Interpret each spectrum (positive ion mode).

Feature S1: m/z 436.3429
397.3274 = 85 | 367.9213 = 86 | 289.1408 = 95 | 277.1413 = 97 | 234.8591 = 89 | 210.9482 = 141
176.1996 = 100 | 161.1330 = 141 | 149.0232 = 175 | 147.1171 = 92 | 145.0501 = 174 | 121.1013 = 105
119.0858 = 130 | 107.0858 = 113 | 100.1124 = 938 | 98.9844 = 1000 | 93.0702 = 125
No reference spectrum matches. No formula scored well. Fragments with one fitting formula: 161.1330 C12H17+, 147.1171 C11H15+, 121.1013 C9H13+, 119.0858 C9H11+, 107.0858 C8H11+, 100.1124 C6H14N+, 93.0702 C7H9+. Observed at 484 s.

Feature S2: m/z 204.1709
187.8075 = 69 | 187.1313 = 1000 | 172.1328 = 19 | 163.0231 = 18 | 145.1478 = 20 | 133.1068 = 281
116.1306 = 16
The ion is C9H22N3O2+. This scan alone may not settle the call. Observed at 408 s.

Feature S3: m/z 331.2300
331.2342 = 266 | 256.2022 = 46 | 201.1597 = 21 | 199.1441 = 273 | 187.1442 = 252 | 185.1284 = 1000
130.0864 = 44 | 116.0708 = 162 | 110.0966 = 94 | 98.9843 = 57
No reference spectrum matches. No formula scored well. Fragments with one fitting formula: 116.0708 C5H10NO2+, 110.0966 C7H12N+. Observed at 288 s.

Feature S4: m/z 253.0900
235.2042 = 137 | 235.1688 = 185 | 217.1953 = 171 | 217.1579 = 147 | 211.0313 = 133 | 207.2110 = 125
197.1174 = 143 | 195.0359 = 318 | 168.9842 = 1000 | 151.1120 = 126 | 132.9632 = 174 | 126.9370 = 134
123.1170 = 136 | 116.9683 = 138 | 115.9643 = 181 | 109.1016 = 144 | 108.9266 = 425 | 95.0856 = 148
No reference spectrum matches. No formula scored well. Fragments with one fitting formula: 151.1120 C10H15O+, 123.1170 C9H15+, 109.1016 C8H13+, 95.0856 C7H11+. Observed at 518 s.

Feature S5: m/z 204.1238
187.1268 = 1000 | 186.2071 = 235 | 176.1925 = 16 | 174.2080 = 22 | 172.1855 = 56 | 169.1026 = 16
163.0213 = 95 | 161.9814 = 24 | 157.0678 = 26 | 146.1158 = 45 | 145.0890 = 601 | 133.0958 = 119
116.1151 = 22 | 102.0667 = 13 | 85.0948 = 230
Tentative composition C9H18NO4+. This scan alone may not settle the call. Much of the strong signal is not assigned to this ion. Observed at 286 s.

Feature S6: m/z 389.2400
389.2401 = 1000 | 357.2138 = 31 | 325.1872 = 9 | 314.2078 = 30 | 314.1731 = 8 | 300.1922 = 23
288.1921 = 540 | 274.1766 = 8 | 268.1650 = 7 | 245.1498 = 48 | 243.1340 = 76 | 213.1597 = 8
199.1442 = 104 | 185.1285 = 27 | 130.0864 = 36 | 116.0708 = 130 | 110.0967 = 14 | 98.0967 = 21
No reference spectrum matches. Ranked ion formulas (unconfirmed): C17H33N4O6+ 0.15. Fragments with one fitting formula: 116.0708 C5H10NO2+. Observed at 254 s.

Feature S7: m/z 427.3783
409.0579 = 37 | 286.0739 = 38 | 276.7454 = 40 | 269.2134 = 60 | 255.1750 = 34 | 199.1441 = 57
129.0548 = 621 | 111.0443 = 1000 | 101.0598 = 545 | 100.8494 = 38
Ion C26H51O4+, likely [M+H]+ of C26H50O4; structure open. Likely class: Fatty Acyls. Confidence 0.99. Observed at 256 s.
Ranked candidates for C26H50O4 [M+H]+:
21% bis(8-methylnonyl) hexanedioate, CC(C)CCCCCCCOC(=O)CCCCC(=O)OCCCCCCCC(C)C
8% didecyl hexanedioate, CCCCCCCCCCOC(=O)CCCCC(=O)OCCCCCCCCCC
3% bis(5-methyl-2-propan-2-ylhexyl) hexanedioate, CC(C)CCC(COC(=O)CCCCC(=O)OCC(CCC(C)C)C(C)C)C(C)C
68% none of these
Annotated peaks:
129.0548: C6H9O3+
111.0443: C6H7O2+
101.0598: C5H9O2+

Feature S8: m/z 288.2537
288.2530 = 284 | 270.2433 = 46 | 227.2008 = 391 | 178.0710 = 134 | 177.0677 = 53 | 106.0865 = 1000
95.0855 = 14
Likely Lauryl diethanolamide, CCCCCCCCCCCC(=O)N(CCO)CCO or a close isomer (C16H33NO3, [M+H]+). Likely class: Fatty Acyls. Confidence 0.83. Observed at 463 s.
Ranked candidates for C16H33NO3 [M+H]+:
43% Lauryl diethanolamide, CCCCCCCCCCCC(=O)N(CCO)CCO
57% none of these
Annotated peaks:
288.2530: C16H34NO3+ precursor
270.2433: C16H32NO2+
227.2008: C14H27O2+
106.0865: C4H12NO2+

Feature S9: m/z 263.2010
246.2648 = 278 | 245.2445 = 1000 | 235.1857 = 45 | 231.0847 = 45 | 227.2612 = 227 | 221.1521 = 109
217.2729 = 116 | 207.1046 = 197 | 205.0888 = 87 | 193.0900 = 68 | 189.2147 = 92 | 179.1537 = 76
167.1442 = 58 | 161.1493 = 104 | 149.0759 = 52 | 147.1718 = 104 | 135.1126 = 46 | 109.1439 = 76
The ion is C17H27O2+. This scan alone may not settle the call. Much of the strong signal is not assigned to this ion. Observed at 476 s.

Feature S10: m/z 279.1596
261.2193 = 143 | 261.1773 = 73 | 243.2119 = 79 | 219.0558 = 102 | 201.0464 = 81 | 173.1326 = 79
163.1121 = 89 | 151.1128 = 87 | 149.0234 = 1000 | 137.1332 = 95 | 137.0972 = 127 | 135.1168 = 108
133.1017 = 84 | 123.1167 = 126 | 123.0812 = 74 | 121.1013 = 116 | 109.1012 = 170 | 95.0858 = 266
Ion C16H23O4+, likely [M+H]+ of C16H22O4; structure open. Likely class: Benzene and substituted derivatives. Confidence 1.00. Observed at 435 s.
Ranked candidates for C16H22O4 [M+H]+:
20% Dibutyl phthalate, CCCCOC(=O)c1ccccc1C(=O)OCCCC
10% Diisobutyl phthalate, CC(C)COC(=O)c1ccccc1C(=O)OCC(C)C
5% Octyl hydrogen phthalate, CCCCCCCCOC(=O)c1ccccc1C(=O)O
4% MEHP, CCCCC(CC)COC(=O)c1ccccc1C(=O)O
4% di-sec-butyl phthalate, CCC(C)OC(=O)c1ccccc1C(=O)OC(C)CC
57% none of these
Annotated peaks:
173.1326: C13H17+
163.1121: C11H15O+
151.1128: C10H15O+
149.0234: C8H5O3+
137.1332: C10H17+
137.0972: C9H13O+
135.1168: C10H15+
133.1017: C10H13+
123.1167: C9H15+
123.0812: C8H11O+
121.1013: C9H13+
109.1012: C8H13+
95.0858: C7H11+

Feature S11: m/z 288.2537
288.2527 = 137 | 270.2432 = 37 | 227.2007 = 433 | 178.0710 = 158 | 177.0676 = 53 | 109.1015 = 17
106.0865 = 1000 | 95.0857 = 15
Likely Lauryl diethanolamide, CCCCCCCCCCCC(=O)N(CCO)CCO or a close isomer (C16H33NO3, [M+H]+). Likely class: Fatty Acyls. Confidence 0.83. Observed at 383 s.
Ranked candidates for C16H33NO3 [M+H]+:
43% Lauryl diethanolamide, CCCCCCCCCCCC(=O)N(CCO)CCO
57% none of these
Annotated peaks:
288.2527: C16H34NO3+ precursor
227.2007: C14H27O2+
106.0865: C4H12NO2+

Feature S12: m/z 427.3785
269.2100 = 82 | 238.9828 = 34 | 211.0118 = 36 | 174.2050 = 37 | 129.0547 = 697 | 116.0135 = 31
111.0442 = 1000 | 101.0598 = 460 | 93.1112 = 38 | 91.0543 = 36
Ion C26H51O4+, likely [M+H]+ of C26H50O4; structure open. Likely class: Fatty Acyls. Confidence 0.99. Observed at 319 s.
Ranked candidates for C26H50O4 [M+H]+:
21% bis(8-methylnonyl) hexanedioate, CC(C)CCCCCCCOC(=O)CCCCC(=O)OCCCCCCCC(C)C
8% didecyl hexanedioate, CCCCCCCCCCOC(=O)CCCCC(=O)OCCCCCCCCCC
3% bis(5-methyl-2-propan-2-ylhexyl) hexanedioate, CC(C)CCC(COC(=O)CCCCC(=O)OCC(CCC(C)C)C(C)C)C(C)C
68% none of these
Annotated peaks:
129.0547: C6H9O3+
111.0442: C6H7O2+
101.0598: C5H9O2+

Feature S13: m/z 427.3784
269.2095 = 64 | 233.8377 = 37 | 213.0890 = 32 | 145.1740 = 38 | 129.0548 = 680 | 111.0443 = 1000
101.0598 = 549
Ion C26H51O4+, likely [M+H]+ of C26H50O4; structure open. Likely class: Fatty Acyls. Confidence 0.99. Observed at 381 s.
Ranked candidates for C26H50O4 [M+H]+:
21% bis(8-methylnonyl) hexanedioate, CC(C)CCCCCCCOC(=O)CCCCC(=O)OCCCCCCCC(C)C
8% didecyl hexanedioate, CCCCCCCCCCOC(=O)CCCCC(=O)OCCCCCCCCCC
3% bis(5-methyl-2-propan-2-ylhexyl) hexanedioate, CC(C)CCC(COC(=O)CCCCC(=O)OCC(CCC(C)C)C(C)C)C(C)C
68% none of these
Annotated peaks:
129.0548: C6H9O3+
111.0443: C6H7O2+
101.0598: C5H9O2+

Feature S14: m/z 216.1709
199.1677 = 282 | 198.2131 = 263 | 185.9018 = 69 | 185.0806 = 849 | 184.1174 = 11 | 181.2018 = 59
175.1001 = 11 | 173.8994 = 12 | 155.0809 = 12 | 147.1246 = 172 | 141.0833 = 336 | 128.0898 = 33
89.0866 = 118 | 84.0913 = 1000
The ion is C10H22N3O2+. This scan alone may not settle the call. Much of the strong signal is not assigned to this ion. Observed at 291 s.

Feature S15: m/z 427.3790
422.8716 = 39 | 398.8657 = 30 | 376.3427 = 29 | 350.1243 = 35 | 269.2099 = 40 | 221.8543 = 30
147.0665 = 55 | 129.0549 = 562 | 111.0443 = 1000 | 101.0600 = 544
Ion C26H51O4+, likely [M+H]+ of C26H50O4; structure open. Likely class: Fatty Acyls. Confidence 0.99. Observed at 445 s.
Ranked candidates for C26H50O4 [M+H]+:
21% bis(8-methylnonyl) hexanedioate, CC(C)CCCCCCCOC(=O)CCCCC(=O)OCCCCCCCC(C)C
8% didecyl hexanedioate, CCCCCCCCCCOC(=O)CCCCC(=O)OCCCCCCCCCC
3% bis(5-methyl-2-propan-2-ylhexyl) hexanedioate, CC(C)CCC(COC(=O)CCCCC(=O)OCC(CCC(C)C)C(C)C)C(C)C
68% none of these
Annotated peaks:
129.0549: C6H9O3+
111.0443: C6H7O2+
101.0600: C5H9O2+

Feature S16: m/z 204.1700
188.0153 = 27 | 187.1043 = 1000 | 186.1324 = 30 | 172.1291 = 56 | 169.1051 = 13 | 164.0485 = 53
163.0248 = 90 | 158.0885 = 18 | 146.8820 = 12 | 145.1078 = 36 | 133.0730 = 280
The ion is C9H22N3O2+. This scan alone may not settle the call. Much of the strong signal is not assigned to this ion. Observed at 477 s.

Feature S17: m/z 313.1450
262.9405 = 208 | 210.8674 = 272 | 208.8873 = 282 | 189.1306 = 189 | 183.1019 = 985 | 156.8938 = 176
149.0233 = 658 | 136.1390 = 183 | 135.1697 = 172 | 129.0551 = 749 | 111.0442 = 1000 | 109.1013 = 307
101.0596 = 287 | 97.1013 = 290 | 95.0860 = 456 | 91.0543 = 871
Tentative composition C19H21O4+. Confidence 0.66. Observed at 459 s.
Ranked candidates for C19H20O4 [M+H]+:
11% Benzyl butyl phthalate, CCCCOC(=O)c1ccccc1C(=O)OCc1ccccc1
89% none of these
Annotated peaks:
183.1019: C10H15O3+
149.0233: C8H5O3+
129.0551: C6H9O3+
111.0442: C6H7O2+
109.1013: C8H13+
101.0596: C5H9O2+
97.1013: C7H13+
95.0860: C7H11+
91.0543: C7H7+

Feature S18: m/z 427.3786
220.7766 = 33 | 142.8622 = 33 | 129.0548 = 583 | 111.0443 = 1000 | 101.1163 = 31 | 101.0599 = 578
Ion C26H51O4+, likely [M+H]+ of C26H50O4; structure open. Likely class: Fatty Acyls. Confidence 0.99. Observed at 521 s.
Ranked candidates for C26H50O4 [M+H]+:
21% bis(8-methylnonyl) hexanedioate, CC(C)CCCCCCCOC(=O)CCCCC(=O)OCCCCCCCC(C)C
8% didecyl hexanedioate, CCCCCCCCCCOC(=O)CCCCC(=O)OCCCCCCCCCC
3% bis(5-methyl-2-propan-2-ylhexyl) hexanedioate, CC(C)CCC(COC(=O)CCCCC(=O)OCC(CCC(C)C)C(C)C)C(C)C
68% none of these
Annotated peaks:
129.0548: C6H9O3+
111.0443: C6H7O2+
101.0599: C5H9O2+

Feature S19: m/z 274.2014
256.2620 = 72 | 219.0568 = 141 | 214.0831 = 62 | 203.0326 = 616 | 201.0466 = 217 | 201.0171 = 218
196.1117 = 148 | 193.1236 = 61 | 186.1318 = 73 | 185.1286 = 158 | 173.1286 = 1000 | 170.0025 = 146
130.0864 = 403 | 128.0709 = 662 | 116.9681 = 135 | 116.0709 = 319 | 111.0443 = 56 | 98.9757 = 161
Tentative composition C14H28NO4+. This scan alone may not settle the call. Observed at 321 s.

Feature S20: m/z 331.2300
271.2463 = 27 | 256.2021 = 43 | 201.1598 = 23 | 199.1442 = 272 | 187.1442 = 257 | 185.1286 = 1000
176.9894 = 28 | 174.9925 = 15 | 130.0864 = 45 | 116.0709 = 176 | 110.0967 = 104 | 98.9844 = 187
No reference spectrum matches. No formula scored well. Fragments with one fitting formula: 116.0709 C5H10NO2+, 110.0967 C7H12N+. Observed at 359 s.

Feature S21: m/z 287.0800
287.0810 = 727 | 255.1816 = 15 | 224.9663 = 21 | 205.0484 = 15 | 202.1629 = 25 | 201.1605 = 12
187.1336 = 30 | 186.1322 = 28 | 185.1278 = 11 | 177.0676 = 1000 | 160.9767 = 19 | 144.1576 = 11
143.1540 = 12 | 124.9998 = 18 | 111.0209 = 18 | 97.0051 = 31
Tentative composition C9H21O6P2+. Confidence 0.67. Observed at 293 s.
Ranked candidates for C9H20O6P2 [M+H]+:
47% CCC1(COP(C)(=O)OC)COP(C)(=O)OC1
53% none of these
Annotated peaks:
287.0810: C9H21O6P2+ precursor
177.0676: C7H14O3P+

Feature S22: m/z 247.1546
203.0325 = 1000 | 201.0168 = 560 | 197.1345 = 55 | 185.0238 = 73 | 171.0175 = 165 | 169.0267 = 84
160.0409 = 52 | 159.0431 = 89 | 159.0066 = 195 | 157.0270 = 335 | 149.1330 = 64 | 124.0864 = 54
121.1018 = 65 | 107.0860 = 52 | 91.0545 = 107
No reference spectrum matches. No formula scored well. Fragments with one fitting formula: 124.0864 C6H10N3+. Observed at 331 s.

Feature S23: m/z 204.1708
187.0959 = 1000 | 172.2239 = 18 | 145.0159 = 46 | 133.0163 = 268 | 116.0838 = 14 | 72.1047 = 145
The ion is C9H22N3O2+. This scan alone may not settle the call. Much of the strong signal is not assigned to this ion. Observed at 345 s.

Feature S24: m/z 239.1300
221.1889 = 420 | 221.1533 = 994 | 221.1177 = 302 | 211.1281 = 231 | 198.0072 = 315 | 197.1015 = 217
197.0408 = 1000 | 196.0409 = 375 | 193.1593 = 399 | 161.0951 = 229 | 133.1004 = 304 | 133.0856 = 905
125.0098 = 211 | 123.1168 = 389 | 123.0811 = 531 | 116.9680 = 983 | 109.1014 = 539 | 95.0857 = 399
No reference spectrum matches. No formula scored well. Fragments with one fitting formula: 123.1168 C9H15+, 123.0811 C8H11O+, 109.1014 C8H13+, 95.0857 C7H11+. Observed at 374 s.

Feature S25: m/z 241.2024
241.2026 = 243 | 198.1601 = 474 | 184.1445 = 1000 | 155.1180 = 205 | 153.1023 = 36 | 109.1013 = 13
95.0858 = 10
Tentative composition C12H25N4O+. Confidence 0.58. Observed at 240 s.
Annotated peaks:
241.2026: C12H25N4O+ precursor
198.1601: C10H20N3O+
184.1445: C9H18N3O+
155.1180: C8H15N2O+

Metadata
Source: Mus musculus
MS platform: LTQ Orbitrap Velos
Study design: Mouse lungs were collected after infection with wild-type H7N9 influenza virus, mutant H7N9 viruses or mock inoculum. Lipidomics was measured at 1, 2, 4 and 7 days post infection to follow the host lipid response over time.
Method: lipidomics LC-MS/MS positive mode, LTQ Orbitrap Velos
Time: 2 days
Material: lung
Data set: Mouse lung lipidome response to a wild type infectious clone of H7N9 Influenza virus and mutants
Tags: omics, lipidomics, H7N9
MassIVE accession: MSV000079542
